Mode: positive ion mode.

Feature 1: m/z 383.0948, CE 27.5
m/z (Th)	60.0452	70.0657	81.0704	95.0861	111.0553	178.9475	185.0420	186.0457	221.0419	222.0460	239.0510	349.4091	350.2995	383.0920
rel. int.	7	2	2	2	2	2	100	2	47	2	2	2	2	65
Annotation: [M+Na]+ of C15H20O10; probably Benzoic acid + 1O, 2MeO, O-Hex, COc1cc(C(=O)OC2OC(CO)C(O)C(O)C2O)cc(OC)c1O or a near isomer. Class: Tannins. Confidence 0.79.
Peak formulas, by exact mass: 383.0920 C15H20NaO10+ precursor; 221.0419 C9H10NaO5+ (C6H10O5 lost); 185.0420 C6H10NaO5+ (C9H10O5 lost)
Candidates for C15H20O10 [M+Na]+, with the chance of each: Benzoic acid + 1O, 2MeO, O-Hex, COc1cc(C(=O)OC2OC(CO)C(O)C(O)C2O)cc(OC)c1O: 0.13; Glucosyringic acid, COc1cc(C(=O)O)cc(OC)c1OC1OC(CO)C(O)C(O)C1O: 0.04; not listed: 0.83

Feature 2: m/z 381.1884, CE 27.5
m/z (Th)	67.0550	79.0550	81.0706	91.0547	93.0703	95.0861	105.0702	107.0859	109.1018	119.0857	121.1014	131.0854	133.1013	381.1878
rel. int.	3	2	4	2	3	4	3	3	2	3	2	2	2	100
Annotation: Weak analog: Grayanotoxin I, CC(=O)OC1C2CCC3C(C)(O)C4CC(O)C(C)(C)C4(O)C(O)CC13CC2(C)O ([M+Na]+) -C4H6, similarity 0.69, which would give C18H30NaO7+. Tentative formulas, best first: C24H29O2S+ (81% of fragment height); C18H30NaO7+ (81% of fragment height). Low-mass fragments fit 133.1013 C10H13+, 131.0854 C10H11+, 121.1014 C9H13+, 119.0857 C9H11+, 109.1018 C8H13+, 107.0859 C8H11+, 105.0702 C8H9+, 95.0861 C7H11+, 93.0703 C7H9+, 91.0547 C7H7+, 81.0706 C6H9+. Possible markers: 91.0547 (benzyl or tropylium).

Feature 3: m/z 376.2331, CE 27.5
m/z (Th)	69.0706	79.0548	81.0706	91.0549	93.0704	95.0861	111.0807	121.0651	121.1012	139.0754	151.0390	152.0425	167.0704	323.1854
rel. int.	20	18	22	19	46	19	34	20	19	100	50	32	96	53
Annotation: Ion formula probably C18H34NO7+. Confidence 0.60.
Peak formulas, by exact mass: 323.1854 C18H27O5+ (2 H2O + NH3 lost); 167.0704 C9H11O3+; 151.0390 C8H7O3+; 139.0754 C8H11O2+; 121.1012 C9H13+; 121.0651 C8H9O+; 111.0807 C7H11O+; 95.0861 C7H11+; 93.0704 C7H9+; 91.0549 C7H7+; 81.0706 C6H9+; 79.0548 C6H7+; 69.0706 C5H9+

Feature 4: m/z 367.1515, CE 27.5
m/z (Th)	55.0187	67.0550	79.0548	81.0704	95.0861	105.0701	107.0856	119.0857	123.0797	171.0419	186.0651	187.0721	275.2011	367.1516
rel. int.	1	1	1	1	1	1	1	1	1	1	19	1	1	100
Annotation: Tentatively CC=Cc1ccc(OC(C)C(O)c2ccc(O)c(OC)c2)c(OC)c1 (C20H24O5, [M+Na]+). Confidence 0.56.
Peak formulas, by exact mass: 367.1516 C20H24NaO5+ precursor; 186.0651 C10H11NaO2+•; 171.0419 C9H8NaO2+ (C11H16O3 lost); 123.0797 C8H11O+; 119.0857 C9H11+; 107.0856 C8H11+; 105.0701 C8H9+; 95.0861 C7H11+; 81.0704 C6H9+; 79.0548 C6H7+; 67.0550 C5H7+; 55.0187 C3H3O+
Candidates for C20H24O5 [M+Na]+, with the chance of each: CC=Cc1ccc(OC(C)C(O)c2ccc(O)c(OC)c2)c(OC)c1: 0.56; not listed: 0.44

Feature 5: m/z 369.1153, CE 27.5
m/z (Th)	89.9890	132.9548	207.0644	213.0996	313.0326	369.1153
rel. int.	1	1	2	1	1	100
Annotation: Ion formula probably C15H22NaO9+.

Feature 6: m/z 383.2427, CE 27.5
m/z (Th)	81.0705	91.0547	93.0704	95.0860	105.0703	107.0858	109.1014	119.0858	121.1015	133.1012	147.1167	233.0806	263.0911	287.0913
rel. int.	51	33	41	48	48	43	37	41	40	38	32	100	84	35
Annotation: Ion formula probably C21H35O6+. Confidence 0.60.
Peak formulas, by exact mass: 147.1167 C11H15+; 133.1012 C10H13+; 121.1015 C9H13+; 119.0858 C9H11+; 109.1014 C8H13+; 107.0858 C8H11+; 105.0703 C8H9+; 95.0860 C7H11+; 93.0704 C7H9+; 91.0547 C7H7+; 81.0705 C6H9+

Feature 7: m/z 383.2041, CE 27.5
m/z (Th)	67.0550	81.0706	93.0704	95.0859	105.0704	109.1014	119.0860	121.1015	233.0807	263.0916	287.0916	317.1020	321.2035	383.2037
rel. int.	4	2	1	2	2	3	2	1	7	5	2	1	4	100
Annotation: Low-mass fragments fit 121.1015 C9H13+, 119.0860 C9H11+, 109.1014 C8H13+, 105.0704 C8H9+, 95.0859 C7H11+, 93.0704 C7H9+.

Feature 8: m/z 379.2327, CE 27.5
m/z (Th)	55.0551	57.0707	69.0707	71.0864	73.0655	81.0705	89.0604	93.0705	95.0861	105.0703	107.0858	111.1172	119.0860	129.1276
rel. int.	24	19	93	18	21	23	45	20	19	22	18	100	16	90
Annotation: C18H35O8+; most likely C18H34O8 as [M+H]+. No structure assigned. Confidence 0.79.
Peak formulas, by exact mass: 129.1276 C8H17O+; 119.0860 C9H11+; 111.1172 C8H15+; 107.0858 C8H11+; 105.0703 C8H9+; 95.0861 C7H11+; 93.0705 C7H9+; 89.0604 C4H9O2+; 81.0705 C6H9+; 73.0655 C4H9O+; 71.0864 C5H11+; 69.0707 C5H9+; 57.0707 C4H9+; 55.0551 C4H7+

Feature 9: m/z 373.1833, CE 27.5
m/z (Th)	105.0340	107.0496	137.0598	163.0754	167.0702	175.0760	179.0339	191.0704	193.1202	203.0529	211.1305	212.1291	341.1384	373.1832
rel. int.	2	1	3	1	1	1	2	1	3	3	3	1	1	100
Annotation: Ion formula probably C16H30NaO8+. Confidence 0.73.
Peak formulas, by exact mass: 373.1832 C16H30NaO8+ precursor; 211.1305 C10H20NaO3+ (C6H10O5 lost); 203.0529 C6H12NaO6+ (C10H18O2 lost); 193.1202 C10H18NaO2+ (C6H12O6 lost); 191.0704 C11H11O3+ (C5H19NaO5 lost); 179.0339 C9H7O4+ (C7H23NaO4 lost); 175.0760 C11H11O2+ (C5H19NaO6 lost); 167.0702 C9H11O3+; 163.0754 C10H11O2+; 137.0598 C8H9O2+; 107.0496 C7H7O+; 105.0340 C7H5O+

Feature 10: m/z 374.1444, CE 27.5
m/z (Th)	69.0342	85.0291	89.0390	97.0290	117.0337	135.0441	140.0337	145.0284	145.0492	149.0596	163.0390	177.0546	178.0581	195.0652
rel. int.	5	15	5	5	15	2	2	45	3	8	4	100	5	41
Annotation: Tentatively COc1cc(C=CC(=O)O)ccc1OC1OC(CO)C(O)C(O)C1O or a related isomer (C16H20O9, [M+NH4]+). Class: Organooxygen compounds. Confidence 0.61.
Peak formulas, by exact mass: 195.0652 C10H11O4+ (C6H13NO5 lost); 177.0546 C10H9O3+ (C6H15NO6 lost); 149.0596 C9H9O2+; 145.0284 C9H5O2+; 117.0337 C8H5O+; 97.0290 C5H5O2+; 89.0390 C7H5+; 85.0291 C4H5O2+; 69.0342 C4H5O+
Candidates for C16H20O9 [M+NH4]+, with the chance of each: COc1cc(C=CC(=O)O)ccc1OC1OC(CO)C(O)C(O)C1O: 0.61; Feruloyl Hexoside, COc1cc(C=CC(=O)OC2OC(CO)C(O)C(O)C2O)ccc1O: 0.12; not listed: 0.27

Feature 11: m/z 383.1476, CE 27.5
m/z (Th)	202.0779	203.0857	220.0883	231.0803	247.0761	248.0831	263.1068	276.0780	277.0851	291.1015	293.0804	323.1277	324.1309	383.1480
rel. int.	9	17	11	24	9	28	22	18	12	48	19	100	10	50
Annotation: C22H23O6+; most likely C22H22O6 as [M+H]+. No structure assigned. Confidence 0.77.
Peak formulas, by exact mass: 383.1480 C22H23O6+ precursor; 323.1277 C20H19O4+ (C2H4O2 lost); 293.0804 C18H13O4+ (C4H10O2 lost); 291.1015 C19H15O3+ (C3H8O3 lost); 276.0780 C18H12O3+•; 263.1068 C18H15O2+ (C4H8O4 lost); 248.0831 C17H12O2+•; 247.0761 C17H11O2+ (C5H12O4 lost); 231.0803 C17H11O+ (C5H12O5 lost); 220.0883 C16H12O+•; 203.0857 C16H11+ (C6H12O6 lost)
Candidates, with the chance of each: COc1cc(-c2c(C)c(COC(C)=O)cc3cc(OC)c(O)cc23)ccc1O as [M+H]+ (in silico): 0.07; COc1cc(C2Oc3c(OC)cc(C=CCO)cc3C2COC(C)=O)ccc1O as [M+H-H2O]+ (in silico): 0.03; not listed: 0.90

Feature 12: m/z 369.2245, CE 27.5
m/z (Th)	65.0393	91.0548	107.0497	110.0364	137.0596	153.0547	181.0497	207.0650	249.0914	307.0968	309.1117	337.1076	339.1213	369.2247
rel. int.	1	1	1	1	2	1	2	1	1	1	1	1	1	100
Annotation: Low-mass fragments fit 153.0547 C8H9O3+, 107.0497 C7H7O+, 91.0548 C7H7+. Possible markers: 91.0548 (benzyl or tropylium).

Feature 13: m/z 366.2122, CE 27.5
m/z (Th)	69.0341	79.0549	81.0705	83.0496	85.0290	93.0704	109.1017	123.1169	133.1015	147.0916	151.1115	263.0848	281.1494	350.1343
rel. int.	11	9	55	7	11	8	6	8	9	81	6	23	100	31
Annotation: Low-mass fragments fit 147.0916 C9H11N2+, 133.1015 C10H13+, 123.1169 C9H15+, 109.1017 C8H13+, 93.0704 C7H9+, 85.0290 C4H5O2+, 83.0496 C5H7O+, 81.0705 C6H9+, 79.0549 C6H7+, 69.0341 C4H5O+.

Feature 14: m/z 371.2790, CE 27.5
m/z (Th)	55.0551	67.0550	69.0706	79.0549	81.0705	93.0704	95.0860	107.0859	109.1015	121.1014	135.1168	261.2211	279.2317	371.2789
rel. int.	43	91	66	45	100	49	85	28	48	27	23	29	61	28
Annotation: C21H39O5+; most likely C21H38O5 as [M+H]+. No structure assigned. Confidence 0.70.
Peak formulas, by exact mass: 371.2789 C21H39O5+ precursor; 279.2317 C18H31O2+ (C3H8O3 lost); 261.2211 C18H29O+ (C3H10O4 lost); 135.1168 C10H15+; 121.1014 C9H13+; 109.1015 C8H13+; 107.0859 C8H11+; 95.0860 C7H11+; 93.0704 C7H9+; 81.0705 C6H9+; 79.0549 C6H7+; 69.0706 C5H9+; 67.0550 C5H7+; 55.0551 C4H7+

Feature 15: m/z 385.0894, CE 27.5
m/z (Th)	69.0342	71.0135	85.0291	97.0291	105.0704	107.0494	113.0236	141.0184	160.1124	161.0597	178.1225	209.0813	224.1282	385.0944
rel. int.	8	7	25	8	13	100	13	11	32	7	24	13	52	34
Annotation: Low-mass fragments fit 160.1124 C11H14N+, 141.0184 C6H5O4+, 113.0236 C5H5O3+, 107.0494 C7H7O+, 105.0704 C8H9+, 97.0291 C5H5O2+, 85.0291 C4H5O2+.

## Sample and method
Source given for the study: Callistemon rigidus
Instrument: Q Exactive
Study: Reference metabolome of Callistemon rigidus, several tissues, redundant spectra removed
